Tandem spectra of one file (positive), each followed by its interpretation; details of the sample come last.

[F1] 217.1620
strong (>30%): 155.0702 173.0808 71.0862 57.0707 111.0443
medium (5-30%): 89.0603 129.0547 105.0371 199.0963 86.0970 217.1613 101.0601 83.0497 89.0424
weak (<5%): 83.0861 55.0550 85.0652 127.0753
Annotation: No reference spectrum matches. Formula: undetermined. Fragments with one fitting formula: 71.0862 C5H11+. Observed at 271 s.

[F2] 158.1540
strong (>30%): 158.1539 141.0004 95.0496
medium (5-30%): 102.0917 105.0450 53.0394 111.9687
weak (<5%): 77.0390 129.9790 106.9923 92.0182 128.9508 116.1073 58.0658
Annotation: Ion C9H20NO+, likely [M+H]+ of C9H19NO; structure open. Observed at 271 s.

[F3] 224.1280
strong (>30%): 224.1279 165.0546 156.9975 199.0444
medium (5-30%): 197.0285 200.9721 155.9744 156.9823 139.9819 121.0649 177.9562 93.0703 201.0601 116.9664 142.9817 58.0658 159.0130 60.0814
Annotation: Best ion formula, uncertain: C12H18NO3+. This spectrum alone may not be enough to confirm it. Some main peaks are unassigned, so the spectrum may be mixed. Observed at 272 s.

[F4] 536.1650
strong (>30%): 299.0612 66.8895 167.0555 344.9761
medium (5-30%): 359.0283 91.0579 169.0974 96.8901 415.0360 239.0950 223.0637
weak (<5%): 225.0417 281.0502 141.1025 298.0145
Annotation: Reads as siloxane background ion. Observed at 272 s.

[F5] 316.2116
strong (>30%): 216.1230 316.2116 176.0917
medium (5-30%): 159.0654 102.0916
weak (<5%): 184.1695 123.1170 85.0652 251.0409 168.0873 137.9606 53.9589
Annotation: [M+H]+ of C16H29NO5; best candidate, uncertain: COC(=O)CCC(=O)OCCN1C(C)(C)CC(O)CC1(C)C. Observed at 275 s.
Assigned peaks: 102.0916 C5H12NO+; 159.0654 C7H11O4+ loss of C9H19NO; 176.0917 C7H14NO4+ loss of C9H16O; 216.1230 C10H18NO4+ loss of C6H12O; 316.2116 C16H30NO5+ precursor
Possible structures for C16H29NO5 [M+H]+ (probability): COC(=O)CCC(=O)OCCN1C(C)(C)CC(O)CC1(C)C: 64%; C=C(CC(=O)OC)OOCCN1C(C)(C)CC(O)CC1(C)C: 6%; COC(=O)CCC(=O)OCCN1C(C)(C)CCC(O)C1(C)C: 3%; none of these: 27%

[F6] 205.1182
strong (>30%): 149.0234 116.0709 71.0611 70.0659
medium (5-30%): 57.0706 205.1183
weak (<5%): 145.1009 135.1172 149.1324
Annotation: Best ion formula, uncertain: C8H17N2O4+. This spectrum alone may not be enough to confirm it. Observed at 277 s.
Assigned peaks: 57.0706 C4H9+ loss of C4H8N2O4; 70.0659 C4H8N+ loss of C4H9NO4; 71.0611 C3H7N2+ loss of C5H10O4; 116.0709 C5H10NO2+ loss of C3H7NO2; 205.1183 C8H17N2O4+ precursor

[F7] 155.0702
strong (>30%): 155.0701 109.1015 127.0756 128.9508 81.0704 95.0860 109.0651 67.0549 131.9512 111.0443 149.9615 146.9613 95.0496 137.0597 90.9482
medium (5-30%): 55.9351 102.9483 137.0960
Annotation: Best ion formula, uncertain: C8H11O3+. Observed at 284 s.
Assigned peaks: 67.0549 C5H7+ loss of C3H4O3; 81.0704 C6H9+ loss of C2H2O3; 95.0496 C6H7O+ loss of C2H4O2; 109.0651 C7H9O+ loss of CH2O2; 111.0443 C6H7O2+ loss of C2H4O; 127.0756 C7H11O2+ loss of CO; 137.0597 C8H9O2+ loss of H2O; 155.0701 C8H11O3+ precursor

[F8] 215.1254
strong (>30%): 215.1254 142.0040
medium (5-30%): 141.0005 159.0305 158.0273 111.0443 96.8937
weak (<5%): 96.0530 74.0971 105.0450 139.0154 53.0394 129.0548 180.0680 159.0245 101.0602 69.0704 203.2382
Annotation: Best ion formula, uncertain: C9H20NaO4+. This ion alone may not settle the call. Observed at 286 s.

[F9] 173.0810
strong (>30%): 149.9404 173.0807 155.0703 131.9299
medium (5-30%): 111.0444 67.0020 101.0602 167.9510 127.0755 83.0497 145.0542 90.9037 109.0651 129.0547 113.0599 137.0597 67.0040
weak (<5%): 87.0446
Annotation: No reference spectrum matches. Formula: undetermined. Losses from the precursor: H2O to 155.0703, CH2O2 to 127.0755. Fragments with one fitting formula: 155.0703 C8H11O3+, 129.0547 C6H9O3+, 127.0755 C7H11O2+, 113.0599 C6H9O2+, 111.0444 C6H7O2+, 109.0651 C7H9O+, 101.0602 C5H9O2+, 83.0497 C5H7O+. Observed at 289 s.

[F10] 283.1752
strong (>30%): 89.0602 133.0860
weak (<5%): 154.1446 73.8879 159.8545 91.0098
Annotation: [M+H]+ of C12H26O7; best candidate, uncertain: Hexaethylene glycol, OCCOCCOCCOCCOCCOCCO. Likely class: Organooxygen compounds. Observed at 289 s.
Assigned peaks: 89.0602 C4H9O2+ loss of C8H18O5; 133.0860 C6H13O3+ loss of C6H14O4
Possible structures for C12H26O7 [M+H]+ (probability): Hexaethylene glycol, OCCOCCOCCOCCOCCOCCO: 64%; none of these: 36%

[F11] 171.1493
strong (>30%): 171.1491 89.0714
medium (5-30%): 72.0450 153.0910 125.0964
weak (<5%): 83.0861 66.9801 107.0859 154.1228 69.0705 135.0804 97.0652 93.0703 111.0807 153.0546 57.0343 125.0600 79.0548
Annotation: [M+H]+ of C9H18N2O; a weak lead is 3-Cyclohexyl-1,1-dimethylurea, CN(C)C(=O)NC1CCCCC1 or something close to it. Observed at 292 s.
Assigned peaks: 69.0705 C5H9+ loss of C4H10N2O; 72.0450 C3H6NO+ loss of C6H13N; 83.0861 C6H11+ loss of C3H8N2O; 89.0714 C3H9N2O+ loss of C6H10; 93.0703 C7H9+ loss of C2H10N2O; 97.0652 C6H9O+ loss of C3H10N2; 107.0859 C8H11+ loss of CH8N2O; 111.0807 C7H11O+ loss of C2H8N2; 125.0964 C8H13O+ loss of CH6N2; 154.1228 C9H16NO+ loss of NH3; 171.1491 C9H19N2O+ precursor
Possible structures for C9H18N2O [M+H]+ (probability): 3-Cyclohexyl-1,1-dimethylurea, CN(C)C(=O)NC1CCCCC1: 31%; none of these: 69%

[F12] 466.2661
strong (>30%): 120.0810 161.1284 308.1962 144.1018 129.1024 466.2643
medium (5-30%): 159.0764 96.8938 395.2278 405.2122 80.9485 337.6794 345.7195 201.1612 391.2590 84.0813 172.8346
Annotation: Best ion formula, uncertain: C22H36N5O6+. Observed at 295 s.
Assigned peaks: 84.0813 C5H10N+; 120.0810 C8H10N+; 129.1024 C6H13N2O+; 144.1018 C7H14NO2+; 159.0764 C6H11N2O3+; 161.1284 C7H17N2O2+; 201.1612 C10H21N2O2+; 466.2643 C22H36N5O6+ precursor

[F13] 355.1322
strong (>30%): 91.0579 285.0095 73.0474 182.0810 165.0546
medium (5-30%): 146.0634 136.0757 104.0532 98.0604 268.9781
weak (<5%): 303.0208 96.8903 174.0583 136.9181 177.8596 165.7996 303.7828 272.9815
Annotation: [M+H]+ of C16H22N2O5S; a weak lead is N-acetyl-methionyl-tyrosine, CSCCC(NC(C)=O)C(=O)NC(Cc1ccc(O)cc1)C(=O)O or something close to it. Likely class: Carboxylic acids and derivatives. Observed at 298 s.
Assigned peaks: 91.0579 C4H11S+; 98.0604 C5H8NO+; 104.0532 C4H10NS+; 136.0757 C8H10NO+; 146.0634 C6H12NOS+; 165.0546 C9H9O3+ loss of C7H14N2O2S; 182.0810 C9H12NO3+ loss of C7H11NO2S
Possible structures for C16H22N2O5S [M+H]+ (probability): N-acetyl-methionyl-tyrosine, CSCCC(NC(C)=O)C(=O)NC(Cc1ccc(O)cc1)C(=O)O: 41%; none of these: 59%

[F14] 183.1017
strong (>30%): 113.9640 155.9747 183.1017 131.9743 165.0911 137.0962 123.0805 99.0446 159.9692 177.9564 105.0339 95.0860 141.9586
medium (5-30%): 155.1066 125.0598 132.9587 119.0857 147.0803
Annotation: Ion C10H15O3+, likely [M+H]+ of C10H14O3; structure open. Observed at 299 s.

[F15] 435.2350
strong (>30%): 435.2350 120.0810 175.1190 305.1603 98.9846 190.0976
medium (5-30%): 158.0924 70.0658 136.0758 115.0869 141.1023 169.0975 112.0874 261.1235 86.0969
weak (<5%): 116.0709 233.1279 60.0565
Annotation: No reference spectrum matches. Formula: undetermined. Fragments with one fitting formula: 169.0975 C8H13N2O2+, 158.0924 C6H12N3O2+, 141.1023 C7H13N2O+, 136.0758 C8H10NO+, 120.0810 C8H10N+, 116.0709 C5H10NO2+, 115.0869 C5H11N2O+, 112.0874 C5H10N3+, 86.0969 C5H12N+. Often a marker: 136.0758 (tyrosine immonium), 120.0810 (phenylalanine immonium); isomers are possible. Observed at 301 s.

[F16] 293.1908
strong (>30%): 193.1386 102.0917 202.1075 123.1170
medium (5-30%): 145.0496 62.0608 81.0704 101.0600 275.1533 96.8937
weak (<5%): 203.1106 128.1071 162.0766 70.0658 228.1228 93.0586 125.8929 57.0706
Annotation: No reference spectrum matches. Formula: undetermined. Fragments with one fitting formula: 123.1170 C9H15+, 102.0917 C5H12NO+, 101.0600 C5H9O2+, 81.0704 C6H9+. Observed at 302 s.

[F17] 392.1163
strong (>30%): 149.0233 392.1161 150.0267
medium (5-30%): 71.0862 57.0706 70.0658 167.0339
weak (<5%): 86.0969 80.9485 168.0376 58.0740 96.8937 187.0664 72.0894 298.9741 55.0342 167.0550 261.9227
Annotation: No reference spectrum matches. Formula: undetermined. Fragments with one fitting formula: 149.0233 C8H5O3+, 71.0862 C5H11+, 70.0658 C4H8N+. Often a marker: 149.0233 (phthalate); isomers are possible. Observed at 304 s.

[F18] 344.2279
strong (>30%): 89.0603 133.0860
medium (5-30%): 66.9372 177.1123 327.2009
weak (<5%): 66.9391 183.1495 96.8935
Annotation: [M+NH4]+ of C14H30O8; best candidate, uncertain: heptaethylene glycol, OCCOCCOCCOCCOCCOCCOCCO. Likely class: Organooxygen compounds. Observed at 304 s.
Assigned peaks: 89.0603 C4H9O2+; 133.0860 C6H13O3+; 177.1123 C8H17O4+ loss of C6H17NO4
Possible structures for C14H30O8 [M+NH4]+ (probability): heptaethylene glycol, OCCOCCOCCOCCOCCOCCOCCO: 65%; none of these: 35%

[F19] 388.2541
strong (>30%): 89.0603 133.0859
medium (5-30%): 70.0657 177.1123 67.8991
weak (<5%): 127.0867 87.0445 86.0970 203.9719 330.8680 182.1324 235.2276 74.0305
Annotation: [M+NH4]+ of C16H34O9; best candidate, uncertain: Octaethylene glycol, OCCOCCOCCOCCOCCOCCOCCOCCO. Likely class: Organooxygen compounds. Observed at 305 s.
Assigned peaks: 89.0603 C4H9O2+; 133.0859 C6H13O3+; 177.1123 C8H17O4+
Possible structures for C16H34O9 [M+NH4]+ (probability): Octaethylene glycol, OCCOCCOCCOCCOCCOCCOCCOCCO: 69%; none of these: 31%

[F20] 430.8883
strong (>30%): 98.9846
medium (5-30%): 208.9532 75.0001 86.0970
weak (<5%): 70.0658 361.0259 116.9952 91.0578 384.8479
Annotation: Reads as inorganic or metal-containing ion. Observed at 307 s.

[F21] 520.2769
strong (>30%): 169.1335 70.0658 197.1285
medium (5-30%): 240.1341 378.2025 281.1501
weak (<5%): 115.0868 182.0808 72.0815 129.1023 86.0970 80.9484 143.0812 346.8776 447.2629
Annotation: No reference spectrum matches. Formula: undetermined. Fragments with one fitting formula: 169.1335 C9H17N2O+, 70.0658 C4H8N+. Often a marker: 70.0658 (proline immonium); isomers are possible. Observed at 307 s.

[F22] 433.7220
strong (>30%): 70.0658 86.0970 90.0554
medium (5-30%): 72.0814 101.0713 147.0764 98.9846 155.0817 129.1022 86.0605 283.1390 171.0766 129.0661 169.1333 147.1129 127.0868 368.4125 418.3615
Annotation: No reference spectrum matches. Formula: undetermined. Fragments with one fitting formula: 171.0766 C7H11N2O3+, 155.0817 C7H11N2O2+, 147.1129 C6H15N2O2+, 147.0764 C5H11N2O3+, 129.1022 C6H13N2O+, 129.0661 C5H9N2O2+, 127.0868 C6H11N2O+, 101.0713 C4H9N2O+, 90.0554 C3H8NO2+, 86.0970 C5H12N+, 86.0605 C4H8NO+, 72.0814 C4H10N+, 70.0658 C4H8N+. Often a marker: 86.0970 (leucine or isoleucine immonium), 70.0658 (proline immonium); isomers are possible. Observed at 308 s.

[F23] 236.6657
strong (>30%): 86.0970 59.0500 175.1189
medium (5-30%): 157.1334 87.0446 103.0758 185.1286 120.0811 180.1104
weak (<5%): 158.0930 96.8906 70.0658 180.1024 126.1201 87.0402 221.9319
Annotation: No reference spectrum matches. Formula: undetermined. Observed at 308 s.

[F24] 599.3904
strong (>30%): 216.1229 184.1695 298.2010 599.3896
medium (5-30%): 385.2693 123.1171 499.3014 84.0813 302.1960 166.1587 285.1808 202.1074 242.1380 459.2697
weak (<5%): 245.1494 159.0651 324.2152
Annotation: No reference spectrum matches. Formula: undetermined. Fragments with one fitting formula: 123.1171 C9H15+, 84.0813 C5H10N+. Observed at 310 s.

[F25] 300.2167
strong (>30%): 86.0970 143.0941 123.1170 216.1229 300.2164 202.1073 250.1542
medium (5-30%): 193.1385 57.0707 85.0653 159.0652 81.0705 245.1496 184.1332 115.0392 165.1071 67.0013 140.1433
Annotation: Best ion formula, uncertain: C16H30NO4+. Observed at 311 s.
Assigned peaks: 57.0707 C4H9+; 81.0705 C6H9+; 85.0653 C5H9O+; 86.0970 C5H12N+; 115.0392 C5H7O3+ loss of C11H23NO; 123.1170 C9H15+ loss of C7H15NO4; 140.1433 C9H18N+ loss of C7H12O4; 159.0652 C7H11O4+ loss of C9H19N; 184.1332 C10H18NO2+ loss of C6H12O2; 202.1073 C9H16NO4+ loss of C7H14; 216.1229 C10H18NO4+ loss of C6H12; 300.2164 C16H30NO4+ precursor
Possible structures for C16H29NO4 [M+H]+ (probability): CC(=O)CCC(=O)OC1CC(C)(C)N(CCO)C(C)(C)C1: 4%; CCN1C(C)(C)CC(OC(=O)CCCC(=O)O)CC1(C)C (in silico): 4%; CCN1C(C)(C)CC(OC(=O)CCC(=O)OC)CC1(C)C: 3%; none of these: 89%

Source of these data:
Organism listed for the study: Bathymodiolus antarcticus|1684310
Mass spectrometer: Q Exactive
Preparation in this study: Gill filament tissue extracts analysed by UPLC-MS/MS on a Q Exactive.
Sample metadata: material: gill filament
Title: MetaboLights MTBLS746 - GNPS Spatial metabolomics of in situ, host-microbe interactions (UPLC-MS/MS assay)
Tags: GNPS Metabolomics MetaboLights
